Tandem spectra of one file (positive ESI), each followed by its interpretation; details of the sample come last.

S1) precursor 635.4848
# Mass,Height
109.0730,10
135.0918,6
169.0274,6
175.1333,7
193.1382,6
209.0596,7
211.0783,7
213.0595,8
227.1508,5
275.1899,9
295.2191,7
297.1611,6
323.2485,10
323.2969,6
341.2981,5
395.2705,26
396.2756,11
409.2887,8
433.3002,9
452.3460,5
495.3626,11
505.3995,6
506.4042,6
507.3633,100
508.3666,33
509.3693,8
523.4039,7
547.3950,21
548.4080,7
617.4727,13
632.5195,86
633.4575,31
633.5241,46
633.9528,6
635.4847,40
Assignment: Losses from the precursor: H2O to 617.4727. Small ions: 135.0918 C8H11N2+. No formula scored well. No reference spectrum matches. Retention 7.2 min.

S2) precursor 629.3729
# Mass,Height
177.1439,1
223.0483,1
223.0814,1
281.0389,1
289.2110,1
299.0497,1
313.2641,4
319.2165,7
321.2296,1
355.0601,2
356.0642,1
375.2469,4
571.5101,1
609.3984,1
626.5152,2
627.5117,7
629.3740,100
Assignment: Ion formula probably C38H55NaO4P+. This ion alone may not settle the call. Retention 7.8 min.

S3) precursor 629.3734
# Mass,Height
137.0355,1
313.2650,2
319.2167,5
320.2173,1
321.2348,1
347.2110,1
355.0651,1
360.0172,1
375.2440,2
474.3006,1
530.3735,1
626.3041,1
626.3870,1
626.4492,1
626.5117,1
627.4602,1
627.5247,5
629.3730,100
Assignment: Ion formula probably C38H55NaO4P+. This ion alone may not settle the call. Retention 7.8 min.

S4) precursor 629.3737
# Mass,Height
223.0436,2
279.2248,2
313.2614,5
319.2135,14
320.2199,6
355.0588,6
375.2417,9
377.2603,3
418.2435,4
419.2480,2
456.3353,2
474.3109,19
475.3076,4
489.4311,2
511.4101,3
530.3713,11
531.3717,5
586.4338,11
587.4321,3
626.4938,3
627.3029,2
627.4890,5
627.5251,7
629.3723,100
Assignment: Ion formula probably C38H55NaO4P+. This ion alone may not settle the call. Retention 7.8 min.

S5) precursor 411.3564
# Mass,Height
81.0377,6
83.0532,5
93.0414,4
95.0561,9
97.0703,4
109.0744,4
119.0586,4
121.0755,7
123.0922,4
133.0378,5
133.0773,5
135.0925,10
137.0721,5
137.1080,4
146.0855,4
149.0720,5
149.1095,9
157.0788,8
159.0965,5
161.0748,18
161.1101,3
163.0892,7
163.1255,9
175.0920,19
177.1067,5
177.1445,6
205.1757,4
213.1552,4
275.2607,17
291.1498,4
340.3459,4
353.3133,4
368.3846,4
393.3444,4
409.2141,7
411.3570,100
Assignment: Losses from the precursor: H2O to 393.3444. Small ions: 121.0755 C7H9N2+. No formula scored well. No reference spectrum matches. Retention 7.9 min.

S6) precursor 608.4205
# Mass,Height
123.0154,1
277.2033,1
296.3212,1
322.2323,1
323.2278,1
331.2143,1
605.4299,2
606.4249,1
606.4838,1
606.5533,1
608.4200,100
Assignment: Ion formula probably C36H60NNaO3P+. This ion alone may not settle the call. Retention 7.9 min.

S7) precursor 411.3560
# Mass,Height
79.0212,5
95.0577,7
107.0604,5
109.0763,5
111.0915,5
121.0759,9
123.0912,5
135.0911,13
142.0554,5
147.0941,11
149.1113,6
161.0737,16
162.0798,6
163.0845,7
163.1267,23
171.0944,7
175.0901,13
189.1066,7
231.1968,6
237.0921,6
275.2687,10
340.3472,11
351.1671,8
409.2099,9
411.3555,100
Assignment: Small ions: 123.0912 C7H11N2+, 121.0759 C7H9N2+, 111.0915 C6H11N2+, 109.0763 C6H9N2+, 107.0604 C6H7N2+. No formula scored well. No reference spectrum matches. Retention 7.9 min.

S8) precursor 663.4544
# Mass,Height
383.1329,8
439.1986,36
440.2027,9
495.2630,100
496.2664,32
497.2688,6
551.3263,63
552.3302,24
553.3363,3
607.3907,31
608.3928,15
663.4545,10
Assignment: Composition C42H64O4P+; not identified further. This scan alone may not settle the call. Retention 8.3 min.

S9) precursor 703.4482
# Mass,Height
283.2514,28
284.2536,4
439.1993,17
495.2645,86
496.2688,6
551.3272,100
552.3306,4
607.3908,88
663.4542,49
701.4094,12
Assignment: Ion formula probably C42H65NaO5P+. (p = 0.87). Retention 8.4 min.
Peak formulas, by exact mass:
607.3908 C38H56O4P+ (C4H9NaO lost)
663.4542 C42H64O4P+ (HNaO lost)

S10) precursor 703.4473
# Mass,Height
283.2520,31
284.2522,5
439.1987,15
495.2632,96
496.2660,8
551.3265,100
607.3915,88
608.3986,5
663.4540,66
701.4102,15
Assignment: Ion formula probably C42H65NaO5P+. (p = 0.87). Retention 8.4 min.
Peak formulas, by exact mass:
495.2632 C28H41NaO4P+
551.3265 C32H49NaO4P+
607.3915 C38H56O4P+ (C4H9NaO lost)
663.4540 C42H64O4P+ (HNaO lost)

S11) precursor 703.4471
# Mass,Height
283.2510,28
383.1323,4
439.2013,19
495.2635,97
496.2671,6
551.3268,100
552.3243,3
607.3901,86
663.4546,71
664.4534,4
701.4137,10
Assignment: Ion formula probably C42H65NaO5P+. (p = 0.87). Retention 8.5 min.
Peak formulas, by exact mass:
439.2013 C24H33NaO4P+
495.2635 C28H41NaO4P+
663.4546 C42H64O4P+ (HNaO lost)

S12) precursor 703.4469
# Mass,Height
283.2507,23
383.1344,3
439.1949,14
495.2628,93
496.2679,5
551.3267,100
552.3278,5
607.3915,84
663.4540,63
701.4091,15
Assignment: Ion formula probably C42H65NaO5P+. (p = 0.87). Retention 8.5 min.
Peak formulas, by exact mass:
495.2628 C28H41NaO4P+
551.3267 C32H49NaO4P+
607.3915 C38H56O4P+ (C4H9NaO lost)
663.4540 C42H64O4P+ (HNaO lost)

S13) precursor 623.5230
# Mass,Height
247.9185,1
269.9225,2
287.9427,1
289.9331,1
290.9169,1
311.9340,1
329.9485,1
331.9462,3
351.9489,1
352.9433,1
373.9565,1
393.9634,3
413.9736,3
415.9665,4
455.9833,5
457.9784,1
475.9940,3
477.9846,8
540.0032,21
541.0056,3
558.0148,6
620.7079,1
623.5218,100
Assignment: Likely inorganic or metal-containing ion. This scan alone may not settle the call. (p = 0.78). Retention 8.5 min.

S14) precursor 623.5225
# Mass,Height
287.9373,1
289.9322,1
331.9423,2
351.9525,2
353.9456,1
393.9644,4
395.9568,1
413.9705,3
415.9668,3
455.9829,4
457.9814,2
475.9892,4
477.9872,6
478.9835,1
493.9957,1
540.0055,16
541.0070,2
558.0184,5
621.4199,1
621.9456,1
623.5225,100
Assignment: Likely inorganic or metal-containing ion. This scan alone may not settle the call. (p = 0.78). Retention 8.6 min.

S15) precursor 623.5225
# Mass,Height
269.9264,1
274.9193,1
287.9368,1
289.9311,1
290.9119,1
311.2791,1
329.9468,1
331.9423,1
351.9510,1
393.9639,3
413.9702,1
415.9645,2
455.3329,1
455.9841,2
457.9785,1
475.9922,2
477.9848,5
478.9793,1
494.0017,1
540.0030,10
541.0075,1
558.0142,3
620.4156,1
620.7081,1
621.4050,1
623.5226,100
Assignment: Likely inorganic or metal-containing ion. This scan alone may not settle the call. (p = 0.78). Retention 8.6 min.

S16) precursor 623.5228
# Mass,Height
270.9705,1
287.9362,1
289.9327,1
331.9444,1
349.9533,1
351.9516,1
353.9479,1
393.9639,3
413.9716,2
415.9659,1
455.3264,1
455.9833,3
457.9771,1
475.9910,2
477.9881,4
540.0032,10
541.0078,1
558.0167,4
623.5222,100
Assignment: Likely inorganic or metal-containing ion. This scan alone may not settle the call. (p = 0.78). Retention 8.6 min.

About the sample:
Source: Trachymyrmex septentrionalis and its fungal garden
Mass spectrometer: impact HD
Material: diseased trash pile
Extract: dichloromethane:methanol 2:1
Latitude and longitude as deposited: 34.58 N, 78.45 W
Dataset: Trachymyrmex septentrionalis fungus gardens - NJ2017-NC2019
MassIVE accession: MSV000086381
